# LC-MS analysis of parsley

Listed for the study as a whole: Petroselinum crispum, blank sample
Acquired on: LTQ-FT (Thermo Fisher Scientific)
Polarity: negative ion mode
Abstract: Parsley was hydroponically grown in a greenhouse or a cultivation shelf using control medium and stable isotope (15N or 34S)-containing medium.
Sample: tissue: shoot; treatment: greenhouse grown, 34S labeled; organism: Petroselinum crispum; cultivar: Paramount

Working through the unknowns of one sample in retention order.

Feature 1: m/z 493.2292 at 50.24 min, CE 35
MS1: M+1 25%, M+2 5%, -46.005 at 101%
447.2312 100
Best ion formula, uncertain: C22H37O12-. This scan alone may not settle the call. Much of the strong signal is not assigned to this ion.

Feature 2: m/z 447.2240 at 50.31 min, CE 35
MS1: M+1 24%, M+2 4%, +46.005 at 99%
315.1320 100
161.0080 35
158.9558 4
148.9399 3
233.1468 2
Best ion formula, uncertain: C21H35O10-. This ion alone may not settle the call.

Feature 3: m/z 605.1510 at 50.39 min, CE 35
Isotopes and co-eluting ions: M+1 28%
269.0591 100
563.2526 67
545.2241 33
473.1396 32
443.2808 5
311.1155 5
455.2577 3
Ion formula C28H29O15-; adduct and structure open. This scan alone may not settle the call. Much of the strong signal is not assigned to this ion.

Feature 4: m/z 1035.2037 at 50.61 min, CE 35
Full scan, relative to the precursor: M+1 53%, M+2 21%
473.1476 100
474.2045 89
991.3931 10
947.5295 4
Best ion formula, uncertain: C48H43O26-. (p = 0.65).
Peak formulas, by exact mass: 473.1476 = C24H25O10-; 474.2045 = C29H30O6-•

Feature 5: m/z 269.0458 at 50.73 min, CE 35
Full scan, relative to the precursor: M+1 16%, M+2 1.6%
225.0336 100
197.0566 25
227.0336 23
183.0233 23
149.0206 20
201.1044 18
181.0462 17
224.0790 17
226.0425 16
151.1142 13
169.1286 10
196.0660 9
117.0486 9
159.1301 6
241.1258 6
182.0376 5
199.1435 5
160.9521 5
Best ion formula, uncertain: C15H9O5-.

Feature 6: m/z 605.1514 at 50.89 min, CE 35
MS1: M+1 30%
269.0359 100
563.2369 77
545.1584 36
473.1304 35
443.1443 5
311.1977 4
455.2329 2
Best ion formula, uncertain: C28H29O15-. This scan alone may not settle the call. Much of the strong signal is not assigned to this ion.

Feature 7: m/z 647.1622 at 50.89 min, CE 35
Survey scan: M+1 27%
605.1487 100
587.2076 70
Best ion formula, uncertain: C30H31O16-. This scan alone may not settle the call. (p = 0.83).
Peak formulas, by exact mass: 605.1487 = C28H29O15- (loss of C2H2O)

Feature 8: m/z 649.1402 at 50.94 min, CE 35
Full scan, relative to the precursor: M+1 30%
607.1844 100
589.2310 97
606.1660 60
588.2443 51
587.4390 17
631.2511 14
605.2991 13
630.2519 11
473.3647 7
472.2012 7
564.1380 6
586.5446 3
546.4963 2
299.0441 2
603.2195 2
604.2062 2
Best ion formula, uncertain: C29H29O17-. Much of the strong signal is not assigned to this ion.

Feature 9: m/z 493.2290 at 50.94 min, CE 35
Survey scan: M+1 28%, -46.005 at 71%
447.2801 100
Best ion formula, uncertain: C22H37O12-. This ion alone may not settle the call. Much of the strong signal is not assigned to this ion.

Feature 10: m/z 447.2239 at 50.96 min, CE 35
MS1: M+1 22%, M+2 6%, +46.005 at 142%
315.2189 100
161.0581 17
[M-H]- of C21H36O10; a weak lead is CC1(C)C2CCC(COC3OC(COC4OCC(O)(CO)C4O)C(O)C(O)C3O)C1C2 or something close to it. This scan alone may not settle the call. (p = 0.66).
Peak formulas, by exact mass: 315.2189 = C17H31O5-
Structure candidates for C21H36O10 [M-H]-, most likely first: Linalyl beta-vicianoside, C=CC(C)(CCC=C(C)C)OC1OC(COC2OCC(O)C(O)C2O)C(O)C(O)C1O 17%; CC1(C)C2CCC(COC3OC(COC4OCC(O)(CO)C4O)C(O)C(O)C3O)C1C2 5%; CC1(C)C2CCC1(C)C(OC1OC(COC3OCC(O)(CO)C3O)C(O)C(O)C1O)C2 3%; none of these 75%

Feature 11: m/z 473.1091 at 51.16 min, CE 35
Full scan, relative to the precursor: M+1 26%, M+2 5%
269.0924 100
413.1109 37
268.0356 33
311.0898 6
No confident formula. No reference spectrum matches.

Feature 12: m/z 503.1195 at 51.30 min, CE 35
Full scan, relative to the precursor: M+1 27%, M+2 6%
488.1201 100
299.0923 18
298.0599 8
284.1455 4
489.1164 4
Best ion formula, uncertain: C24H23O12-. This scan alone may not settle the call. Much of the strong signal is not assigned to this ion.

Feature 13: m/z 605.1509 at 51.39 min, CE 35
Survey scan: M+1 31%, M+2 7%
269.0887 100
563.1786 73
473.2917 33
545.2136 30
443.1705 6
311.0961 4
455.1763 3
Best ion formula, uncertain: C28H29O15-. This scan alone may not settle the call. Much of the strong signal is not assigned to this ion.

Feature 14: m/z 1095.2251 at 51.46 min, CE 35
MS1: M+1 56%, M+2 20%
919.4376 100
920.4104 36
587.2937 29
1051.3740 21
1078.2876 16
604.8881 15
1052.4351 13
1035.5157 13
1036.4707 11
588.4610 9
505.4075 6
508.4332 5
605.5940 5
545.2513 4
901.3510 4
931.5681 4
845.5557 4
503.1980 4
Best ion formula, uncertain: C50H47O28-. Much of the strong signal is not assigned to this ion.

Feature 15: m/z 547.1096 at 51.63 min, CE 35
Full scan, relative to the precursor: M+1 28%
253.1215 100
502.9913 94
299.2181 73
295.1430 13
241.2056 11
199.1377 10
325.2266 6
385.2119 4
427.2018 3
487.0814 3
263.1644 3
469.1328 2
Best ion formula, uncertain: C25H23O14-. This scan alone may not settle the call. Much of the strong signal is not assigned to this ion.

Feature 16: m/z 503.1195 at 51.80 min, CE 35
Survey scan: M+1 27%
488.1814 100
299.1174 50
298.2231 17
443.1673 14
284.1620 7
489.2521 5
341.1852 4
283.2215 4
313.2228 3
Best ion formula, uncertain: C24H23O12-. Possibly formed in the source. Much of the strong signal is not assigned to this ion.

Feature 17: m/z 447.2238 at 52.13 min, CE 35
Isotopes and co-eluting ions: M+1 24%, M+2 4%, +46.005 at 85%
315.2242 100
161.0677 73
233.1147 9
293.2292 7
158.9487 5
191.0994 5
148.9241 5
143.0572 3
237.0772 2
Best ion formula, uncertain: C21H35O10-. This ion alone may not settle the call. Much of the strong signal is not assigned to this ion.

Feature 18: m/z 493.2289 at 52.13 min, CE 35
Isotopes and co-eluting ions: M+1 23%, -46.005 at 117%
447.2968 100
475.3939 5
Best ion formula, uncertain: C22H37O12-. This ion alone may not settle the call. Much of the strong signal is not assigned to this ion.

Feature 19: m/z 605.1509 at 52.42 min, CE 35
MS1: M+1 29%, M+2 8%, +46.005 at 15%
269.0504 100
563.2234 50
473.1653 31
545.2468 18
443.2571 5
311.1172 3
Best ion formula, uncertain: C28H29O15-. This scan alone may not settle the call. (p = 0.77).
Peak formulas, by exact mass: 269.0504 = C8H13O10-

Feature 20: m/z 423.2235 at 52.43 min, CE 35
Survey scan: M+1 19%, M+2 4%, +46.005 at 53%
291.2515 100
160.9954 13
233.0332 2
Ion formula C19H35O10-; adduct and structure open. This scan alone may not settle the call.

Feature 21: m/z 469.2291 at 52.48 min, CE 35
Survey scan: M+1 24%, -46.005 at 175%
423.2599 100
Ion formula C20H37O12-; adduct and structure open. This ion alone may not settle the call. Much of the strong signal is not assigned to this ion.

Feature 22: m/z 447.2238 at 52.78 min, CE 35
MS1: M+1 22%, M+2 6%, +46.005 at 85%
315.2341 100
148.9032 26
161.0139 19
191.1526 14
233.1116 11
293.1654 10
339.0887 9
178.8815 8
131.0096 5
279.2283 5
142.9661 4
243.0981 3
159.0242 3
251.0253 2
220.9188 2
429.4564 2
Best ion formula, uncertain: C21H35O10-. This scan alone may not settle the call. Much of the strong signal is not assigned to this ion.

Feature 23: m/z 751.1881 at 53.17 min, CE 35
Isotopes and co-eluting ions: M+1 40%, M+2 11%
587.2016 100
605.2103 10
Ion formula C37H35O17-; adduct and structure open. This scan alone may not settle the call. Much of the strong signal is not assigned to this ion.

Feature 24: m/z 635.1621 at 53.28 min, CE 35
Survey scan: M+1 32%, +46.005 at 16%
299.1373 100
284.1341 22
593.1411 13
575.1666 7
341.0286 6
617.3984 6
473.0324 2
Best ion formula, uncertain: C29H31O16-. This scan alone may not settle the call.

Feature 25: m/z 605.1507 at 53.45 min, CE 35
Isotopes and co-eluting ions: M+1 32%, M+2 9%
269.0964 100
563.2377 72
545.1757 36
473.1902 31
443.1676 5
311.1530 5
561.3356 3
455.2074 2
Best ion formula, uncertain: C28H29O15-. This scan alone may not settle the call. Much of the strong signal is not assigned to this ion.
